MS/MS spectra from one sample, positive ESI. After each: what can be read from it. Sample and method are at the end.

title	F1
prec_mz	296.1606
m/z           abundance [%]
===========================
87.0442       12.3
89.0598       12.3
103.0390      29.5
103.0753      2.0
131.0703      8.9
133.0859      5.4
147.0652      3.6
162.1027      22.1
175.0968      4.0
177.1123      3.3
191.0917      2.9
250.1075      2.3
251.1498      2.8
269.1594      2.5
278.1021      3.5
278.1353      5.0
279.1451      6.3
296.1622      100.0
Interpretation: Best ion formula, uncertain: C14H22N3O4+. Another ion of the same compound would help confirm this. (p = 0.73). Retention time: 3.5 min.
Assigned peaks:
87.0442: C4H7O2+
103.0390: C4H7O3+
103.0753: C5H11O2+
131.0703: C6H11O3+
147.0652: C6H11O4+
162.1027: C9H12N3+
175.0968: C8H15O4+
250.1075: C13H16NO4+
296.1622: precursor

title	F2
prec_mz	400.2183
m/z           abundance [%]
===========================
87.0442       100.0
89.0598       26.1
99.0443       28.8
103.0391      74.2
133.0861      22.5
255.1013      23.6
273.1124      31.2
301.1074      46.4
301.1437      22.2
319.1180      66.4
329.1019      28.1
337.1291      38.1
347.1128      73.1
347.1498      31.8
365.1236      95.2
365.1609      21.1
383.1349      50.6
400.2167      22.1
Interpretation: Ion formula C16H34NO10+; adduct and structure open. This scan alone may not settle the call. Much of the strong signal is not assigned to this ion. Retention time: 3.5 min.

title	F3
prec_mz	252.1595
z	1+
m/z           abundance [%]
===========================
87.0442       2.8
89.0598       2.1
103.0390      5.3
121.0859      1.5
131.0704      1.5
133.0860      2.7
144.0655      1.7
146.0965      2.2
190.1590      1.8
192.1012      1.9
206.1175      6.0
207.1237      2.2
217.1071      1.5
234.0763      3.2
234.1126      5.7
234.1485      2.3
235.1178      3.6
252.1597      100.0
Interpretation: C14H22NO3+; most likely C14H21NO3 as [M+H]+. No structure assigned. (p = 0.76). Retention time: 3.1 min.
Assigned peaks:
87.0442: C4H7O2+
103.0390: C4H7O3+
121.0859: C5H13O3+
131.0704: C6H11O3+
144.0655: C6H10NO3+
146.0965: C10H12N+
190.1590: C13H20N+
192.1012: C11H14NO2+
206.1175: C12H16NO2+
234.1485: C14H20NO2+
252.1597: precursor

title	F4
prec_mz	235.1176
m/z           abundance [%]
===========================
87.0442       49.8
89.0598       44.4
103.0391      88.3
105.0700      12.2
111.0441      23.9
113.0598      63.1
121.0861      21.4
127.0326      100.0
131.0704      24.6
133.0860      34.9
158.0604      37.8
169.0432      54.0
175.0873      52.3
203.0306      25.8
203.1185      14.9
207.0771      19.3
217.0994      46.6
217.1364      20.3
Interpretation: C10H19O6+; most likely C10H18O6 as [M+H]+. No structure assigned. This scan alone may not settle the call. (p = 0.80). Retention time: 2.6 min.
Assigned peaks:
87.0442: C4H7O2+
89.0598: C4H9O2+
103.0391: C4H7O3+
105.0700: C8H9+
111.0441: C6H7O2+
113.0598: C6H9O2+
121.0861: C5H13O3+
131.0704: C6H11O3+
133.0860: C6H13O3+

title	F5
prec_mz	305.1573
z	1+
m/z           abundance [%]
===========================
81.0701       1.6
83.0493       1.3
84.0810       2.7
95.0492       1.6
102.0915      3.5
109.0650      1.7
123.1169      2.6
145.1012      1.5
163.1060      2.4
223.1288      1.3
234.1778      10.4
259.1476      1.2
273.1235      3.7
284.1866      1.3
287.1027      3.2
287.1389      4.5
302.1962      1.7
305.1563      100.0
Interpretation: Small ions: 145.1012 C11H13+, 123.1169 C9H15+, 109.0650 C7H9O+, 102.0915 C5H12NO+, 95.0492 C6H7O+, 84.0810 C5H10N+, 83.0493 C5H7O+, 81.0701 C6H9+. Often a marker: 84.0810 (lysine or pipecolate immonium); isomers are possible. Retention time: 3.0 min.

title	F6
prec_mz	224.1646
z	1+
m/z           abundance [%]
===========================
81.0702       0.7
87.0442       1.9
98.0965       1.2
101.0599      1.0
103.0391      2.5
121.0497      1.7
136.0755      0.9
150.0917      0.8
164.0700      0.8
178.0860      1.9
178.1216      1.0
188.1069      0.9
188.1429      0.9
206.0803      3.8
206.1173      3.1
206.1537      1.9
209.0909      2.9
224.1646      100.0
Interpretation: Best ion formula, uncertain: C13H22NO2+. Retention time: 2.2 min.

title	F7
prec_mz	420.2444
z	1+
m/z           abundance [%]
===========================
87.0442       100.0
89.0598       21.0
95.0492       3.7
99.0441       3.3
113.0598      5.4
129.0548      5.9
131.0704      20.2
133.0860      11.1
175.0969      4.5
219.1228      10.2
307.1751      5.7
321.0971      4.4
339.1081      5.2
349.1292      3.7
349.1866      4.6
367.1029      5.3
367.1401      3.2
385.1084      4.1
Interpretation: Best ion formula, uncertain: C16H38NO11+. Another ion of the same compound would help confirm this. (p = 0.87). Retention time: 3.1 min.
Assigned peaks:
87.0442: C4H7O2+
89.0598: C4H9O2+
113.0598: C6H9O2+
129.0548: C6H9O3+
131.0704: C6H11O3+
133.0860: C6H13O3+
175.0969: C8H15O4+
219.1228: C10H19O5+
307.1751: C14H27O7+
349.1866: C16H29O8+

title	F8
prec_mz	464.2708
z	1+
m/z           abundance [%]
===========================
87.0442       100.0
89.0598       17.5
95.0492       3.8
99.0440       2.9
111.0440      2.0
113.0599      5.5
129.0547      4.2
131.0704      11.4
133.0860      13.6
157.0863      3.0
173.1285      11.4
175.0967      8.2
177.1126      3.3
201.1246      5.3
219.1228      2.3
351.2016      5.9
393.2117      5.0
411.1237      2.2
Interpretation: Small ions: 173.1285 C8H17N2O2+, 133.0860 C6H13O3+, 131.0704 C6H11O3+, 113.0599 C6H9O2+, 89.0598 C4H9O2+, 87.0442 C4H7O2+. Often a marker: 89.0598 (polyethylene glycol unit); isomers are possible. Retention time: 3.4 min.

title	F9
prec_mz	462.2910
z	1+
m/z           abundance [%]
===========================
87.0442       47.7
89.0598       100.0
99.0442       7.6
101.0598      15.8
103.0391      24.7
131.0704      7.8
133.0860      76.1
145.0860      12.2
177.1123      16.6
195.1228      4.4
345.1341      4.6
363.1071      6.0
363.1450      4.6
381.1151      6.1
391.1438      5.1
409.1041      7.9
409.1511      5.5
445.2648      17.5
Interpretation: Tentatively OCCOCCOCCOCCOCCOCCOCCOCCOCCOCO or a related isomer (C19H40O11, [M+NH4]+). (p = 0.50). Retention time: 3.6 min.
Assigned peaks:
87.0442: C4H7O2+
89.0598: C4H9O2+
99.0442: C5H7O2+
101.0598: C5H9O2+
103.0391: C4H7O3+
131.0704: C6H11O3+
133.0860: C6H13O3+
145.0860: C7H13O3+
177.1123: C8H17O4+
195.1228: C8H19O5+
445.2648: C19H41O11+
Chance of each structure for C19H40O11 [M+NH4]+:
0.08 OCCOCCOCCOCCOCCOCCOCCOCCOCC(O)CO (in silico)
0.03 OCCOCCOCCOCCOCCOCCOCCOCCOCCOCO
0.89 something else

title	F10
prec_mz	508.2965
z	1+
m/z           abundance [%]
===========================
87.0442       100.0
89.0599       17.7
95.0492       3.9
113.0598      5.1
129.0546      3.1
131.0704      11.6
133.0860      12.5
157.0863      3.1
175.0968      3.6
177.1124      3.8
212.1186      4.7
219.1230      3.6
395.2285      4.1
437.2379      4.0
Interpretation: Small ions: 133.0860 C6H13O3+, 131.0704 C6H11O3+, 113.0598 C6H9O2+, 89.0599 C4H9O2+, 87.0442 C4H7O2+. Often a marker: 89.0599 (polyethylene glycol unit); isomers are possible. Retention time: 3.7 min.

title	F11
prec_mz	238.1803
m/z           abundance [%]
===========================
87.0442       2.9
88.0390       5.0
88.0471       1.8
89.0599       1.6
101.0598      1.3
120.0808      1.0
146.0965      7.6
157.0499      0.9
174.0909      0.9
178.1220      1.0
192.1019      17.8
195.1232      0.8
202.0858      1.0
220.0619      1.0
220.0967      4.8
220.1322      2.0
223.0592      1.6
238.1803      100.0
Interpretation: Best ion formula, uncertain: C14H24NO2+. The call may need more than this one scan. Retention time: 2.3 min.

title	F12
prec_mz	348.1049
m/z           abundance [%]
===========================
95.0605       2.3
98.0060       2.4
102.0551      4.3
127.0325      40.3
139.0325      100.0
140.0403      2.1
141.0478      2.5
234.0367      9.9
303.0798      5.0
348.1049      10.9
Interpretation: Best ion formula, uncertain: C13H22N3O4S2+. (p = 0.51). Retention time: 2.4 min.
Assigned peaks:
102.0551: C4H8NO2+
127.0325: C5H7N2S+
139.0325: C6H7N2S+
234.0367: C7H12N3O2S2+
348.1049: precursor

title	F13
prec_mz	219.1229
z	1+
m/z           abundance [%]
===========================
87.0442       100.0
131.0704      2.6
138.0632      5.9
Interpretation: Best ion formula, uncertain: C10H19O5+. (p = 0.62). Retention time: 2.8 min.
Assigned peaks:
87.0442: C4H7O2+

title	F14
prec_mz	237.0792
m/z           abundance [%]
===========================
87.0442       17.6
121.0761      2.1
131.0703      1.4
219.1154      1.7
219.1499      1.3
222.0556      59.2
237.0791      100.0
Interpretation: Small ions: 87.0442 C4H7O2+. Tentative formulas, best first: C9H17O5S+ (score 0.20, explains 55%). Retention time: 2.5 min.

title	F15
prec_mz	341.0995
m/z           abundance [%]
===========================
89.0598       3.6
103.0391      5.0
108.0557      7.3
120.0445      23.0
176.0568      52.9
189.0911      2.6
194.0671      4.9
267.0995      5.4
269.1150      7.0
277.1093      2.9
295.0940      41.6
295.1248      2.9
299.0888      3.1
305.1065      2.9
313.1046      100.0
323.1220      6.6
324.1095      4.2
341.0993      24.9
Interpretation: Tentatively Nc1nc2ncc(CN(C=O)c3ccc(C(=O)O)cc3)nc2c(=O)[nH]1 (C15H12N6O4, [M+H]+). (p = 0.54). Retention time: 3.1 min.
Assigned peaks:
103.0391: C4H7O3+
108.0557: C5H6N3+
120.0445: C7H6NO+
176.0568: C7H6N5O+
194.0671: C7H8N5O2+
267.0995: C13H11N6O+
269.1150: C13H13N6O+
295.0940: C14H11N6O2+
313.1046: C14H13N6O3+
341.0993: precursor
Chance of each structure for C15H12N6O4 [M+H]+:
0.54 Nc1nc2ncc(CN(C=O)c3ccc(C(=O)O)cc3)nc2c(=O)[nH]1
0.05 Nc1nc2ncc(CNc3ccc(C(=O)C(=O)O)cc3)nc2c(=O)[nH]1
0.41 something else

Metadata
Source given for the study: environmental samples
Acquired on: Q Exactive
Study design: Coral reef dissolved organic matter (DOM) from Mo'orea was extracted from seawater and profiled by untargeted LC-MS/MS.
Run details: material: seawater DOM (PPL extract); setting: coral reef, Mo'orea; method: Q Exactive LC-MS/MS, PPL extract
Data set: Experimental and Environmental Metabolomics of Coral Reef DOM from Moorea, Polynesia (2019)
